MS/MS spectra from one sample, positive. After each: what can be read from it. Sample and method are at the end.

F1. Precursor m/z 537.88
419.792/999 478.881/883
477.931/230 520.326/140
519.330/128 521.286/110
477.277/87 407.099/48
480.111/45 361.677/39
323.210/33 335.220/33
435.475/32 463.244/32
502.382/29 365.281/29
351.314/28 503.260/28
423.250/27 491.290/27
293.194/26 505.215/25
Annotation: Reads as inorganic or metal-containing ion. A better scan would help confirm this. (p = 0.78). Eluted at 765 s.

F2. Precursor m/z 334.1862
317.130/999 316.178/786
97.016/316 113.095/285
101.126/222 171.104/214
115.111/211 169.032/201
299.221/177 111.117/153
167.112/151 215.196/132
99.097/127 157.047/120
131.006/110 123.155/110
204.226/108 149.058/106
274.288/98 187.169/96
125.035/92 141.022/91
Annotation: Fragments with one fitting formula: 125.035 C5H5N2O2+, 111.117 C8H15+. Eluted at 854 s.

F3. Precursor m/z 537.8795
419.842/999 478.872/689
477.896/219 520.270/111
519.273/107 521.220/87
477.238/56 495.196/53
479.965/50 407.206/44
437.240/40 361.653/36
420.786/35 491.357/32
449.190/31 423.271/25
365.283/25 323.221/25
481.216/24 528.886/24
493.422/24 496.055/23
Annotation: Reads as inorganic or metal-containing ion. A better scan would help confirm this. (p = 0.78). Eluted at 956 s.

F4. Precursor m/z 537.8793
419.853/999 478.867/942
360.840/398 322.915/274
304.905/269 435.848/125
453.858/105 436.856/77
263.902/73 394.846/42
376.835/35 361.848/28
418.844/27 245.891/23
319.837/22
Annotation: Reads as inorganic or metal-containing ion. (p = 0.80). Eluted at 1005 s.

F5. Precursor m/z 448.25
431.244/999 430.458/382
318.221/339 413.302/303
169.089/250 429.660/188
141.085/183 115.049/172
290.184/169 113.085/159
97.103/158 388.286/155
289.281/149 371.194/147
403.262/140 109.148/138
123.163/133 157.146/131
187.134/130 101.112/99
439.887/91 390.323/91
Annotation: No confident match or formula. Eluted at 698 s.

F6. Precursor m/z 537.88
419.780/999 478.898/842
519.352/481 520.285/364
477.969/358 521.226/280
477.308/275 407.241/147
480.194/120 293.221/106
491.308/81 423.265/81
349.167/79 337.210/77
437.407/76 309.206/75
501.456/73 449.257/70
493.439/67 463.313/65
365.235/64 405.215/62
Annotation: Reads as inorganic or metal-containing ion. A better scan would help confirm this. (p = 0.78). Eluted at 718 s.

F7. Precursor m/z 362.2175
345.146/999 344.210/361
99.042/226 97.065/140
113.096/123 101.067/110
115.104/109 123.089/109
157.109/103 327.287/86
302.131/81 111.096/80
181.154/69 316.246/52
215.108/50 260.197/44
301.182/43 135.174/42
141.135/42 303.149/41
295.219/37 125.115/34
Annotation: Fragments with one fitting formula: 113.096 C7H13O+, 97.065 C6H9O+. Eluted at 968 s.

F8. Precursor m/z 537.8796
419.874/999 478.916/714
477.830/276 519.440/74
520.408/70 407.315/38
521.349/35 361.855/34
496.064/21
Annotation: Reads as inorganic or metal-containing ion. A better scan would help confirm this. (p = 0.78). Eluted at 816 s.

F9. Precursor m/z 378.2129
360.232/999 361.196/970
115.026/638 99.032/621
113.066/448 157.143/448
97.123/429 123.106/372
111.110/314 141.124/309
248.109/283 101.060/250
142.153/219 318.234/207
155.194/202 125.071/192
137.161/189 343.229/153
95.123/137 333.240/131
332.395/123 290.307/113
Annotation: Fragments with one fitting formula: 125.071 C6H9N2O+, 101.060 C5H9O2+. Eluted at 734 s.

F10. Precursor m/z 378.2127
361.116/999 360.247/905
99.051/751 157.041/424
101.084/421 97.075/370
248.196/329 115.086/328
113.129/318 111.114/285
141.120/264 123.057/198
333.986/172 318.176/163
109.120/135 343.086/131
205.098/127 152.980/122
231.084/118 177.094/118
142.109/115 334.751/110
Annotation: Unassigned. Eluted at 769 s.

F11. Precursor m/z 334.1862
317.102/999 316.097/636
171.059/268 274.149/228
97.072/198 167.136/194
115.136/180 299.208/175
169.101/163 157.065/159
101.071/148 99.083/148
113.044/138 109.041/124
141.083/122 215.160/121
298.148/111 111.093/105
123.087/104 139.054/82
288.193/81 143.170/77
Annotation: Fragments with one fitting formula: 101.071 C4H9N2O+. Eluted at 925 s.

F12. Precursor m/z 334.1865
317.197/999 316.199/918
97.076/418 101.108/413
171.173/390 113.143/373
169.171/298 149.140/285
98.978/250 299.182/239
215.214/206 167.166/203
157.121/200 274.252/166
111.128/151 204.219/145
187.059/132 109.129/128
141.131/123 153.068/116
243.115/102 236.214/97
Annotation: Fragments with one fitting formula: 149.140 C5H17N4O+, 97.076 C5H9N2+. Eluted at 735 s.

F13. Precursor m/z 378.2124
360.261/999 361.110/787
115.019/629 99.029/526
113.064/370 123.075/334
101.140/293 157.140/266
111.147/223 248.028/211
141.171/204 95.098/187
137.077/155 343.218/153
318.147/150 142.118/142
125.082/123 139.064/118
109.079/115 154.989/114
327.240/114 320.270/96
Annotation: Fragments with one fitting formula: 125.082 C5H9N4+. Eluted at 1030 s.

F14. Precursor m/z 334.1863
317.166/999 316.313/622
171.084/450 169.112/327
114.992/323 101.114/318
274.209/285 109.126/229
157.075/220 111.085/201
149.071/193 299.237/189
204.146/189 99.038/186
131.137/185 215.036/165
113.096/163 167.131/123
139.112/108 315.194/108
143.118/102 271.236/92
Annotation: Fragments with one fitting formula: 149.071 C8H9N2O+, 143.118 C7H15N2O+, 139.112 C9H15O+, 113.096 C7H13O+. Eluted at 782 s.

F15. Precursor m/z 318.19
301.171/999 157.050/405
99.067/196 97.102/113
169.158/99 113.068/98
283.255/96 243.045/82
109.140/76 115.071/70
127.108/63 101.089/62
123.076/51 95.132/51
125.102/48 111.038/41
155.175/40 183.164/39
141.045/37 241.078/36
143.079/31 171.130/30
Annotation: Fragments with one fitting formula: 169.158 C11H21O+, 99.067 C3H7N4+, 97.102 C7H13+. Eluted at 959 s.

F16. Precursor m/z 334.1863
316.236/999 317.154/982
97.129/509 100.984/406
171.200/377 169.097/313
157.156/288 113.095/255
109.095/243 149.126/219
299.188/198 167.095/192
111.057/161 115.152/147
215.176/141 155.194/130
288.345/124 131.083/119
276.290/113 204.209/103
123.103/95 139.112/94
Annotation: Fragments with one fitting formula: 169.097 C8H13N2O2+, 139.112 C9H15O+. Eluted at 691 s.

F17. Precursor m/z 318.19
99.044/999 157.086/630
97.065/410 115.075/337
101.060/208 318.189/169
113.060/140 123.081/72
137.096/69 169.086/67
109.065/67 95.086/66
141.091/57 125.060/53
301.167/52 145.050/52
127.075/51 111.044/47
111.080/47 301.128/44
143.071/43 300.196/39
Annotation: Fragments with one fitting formula: 169.086 C9H13O3+, 157.086 C8H13O3+, 141.091 C8H13O2+, 137.096 C9H13O+, 127.075 C7H11O2+, 125.060 C7H9O2+, 123.081 C8H11O+, 115.075 C6H11O2+, 113.060 C6H9O2+, 109.065 C7H9O+, 101.060 C5H9O2+, 99.044 C5H7O2+, 97.065 C6H9O+, 95.086 C7H11+. Eluted at 979 s.

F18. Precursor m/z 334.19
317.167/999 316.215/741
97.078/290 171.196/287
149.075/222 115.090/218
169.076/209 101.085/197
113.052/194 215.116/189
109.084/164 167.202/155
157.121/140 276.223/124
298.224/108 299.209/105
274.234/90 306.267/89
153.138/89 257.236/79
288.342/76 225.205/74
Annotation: Fragments with one fitting formula: 169.076 C11H9N2+, 153.138 C9H17N2+. Eluted at 914 s.

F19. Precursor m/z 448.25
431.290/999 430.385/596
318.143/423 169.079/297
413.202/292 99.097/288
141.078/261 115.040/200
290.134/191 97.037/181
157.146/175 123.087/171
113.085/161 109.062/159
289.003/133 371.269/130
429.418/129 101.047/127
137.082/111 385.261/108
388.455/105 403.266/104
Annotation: Fragments with one fitting formula: 141.078 C5H9N4O+. Eluted at 720 s.

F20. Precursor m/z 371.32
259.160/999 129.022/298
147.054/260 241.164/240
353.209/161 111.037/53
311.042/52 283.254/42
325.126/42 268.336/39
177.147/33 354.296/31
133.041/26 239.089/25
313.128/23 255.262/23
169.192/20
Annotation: Reads as siloxane background ion. A better scan would help confirm this. (p = 0.93). Eluted at 732 s.

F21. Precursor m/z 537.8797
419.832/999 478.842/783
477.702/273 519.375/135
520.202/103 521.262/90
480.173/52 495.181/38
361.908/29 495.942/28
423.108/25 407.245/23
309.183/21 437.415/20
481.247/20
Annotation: Reads as inorganic or metal-containing ion. A better scan would help confirm this. (p = 0.78). Eluted at 976 s.

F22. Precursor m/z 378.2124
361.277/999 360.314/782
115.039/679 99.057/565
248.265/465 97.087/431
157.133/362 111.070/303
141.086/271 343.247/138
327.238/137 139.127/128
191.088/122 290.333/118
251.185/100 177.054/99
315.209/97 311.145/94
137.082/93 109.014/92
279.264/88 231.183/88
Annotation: Fragments with one fitting formula: 157.133 C8H17N2O+, 137.082 C6H9N4+, 115.039 C5H7O3+. Eluted at 945 s.

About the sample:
MS platform: LTQ Velos ETD
Study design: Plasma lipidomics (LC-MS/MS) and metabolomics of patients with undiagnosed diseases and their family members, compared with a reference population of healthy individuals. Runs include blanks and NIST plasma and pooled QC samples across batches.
Run type: blank
Method: LC-MS/MS lipidomics, positive mode
Project: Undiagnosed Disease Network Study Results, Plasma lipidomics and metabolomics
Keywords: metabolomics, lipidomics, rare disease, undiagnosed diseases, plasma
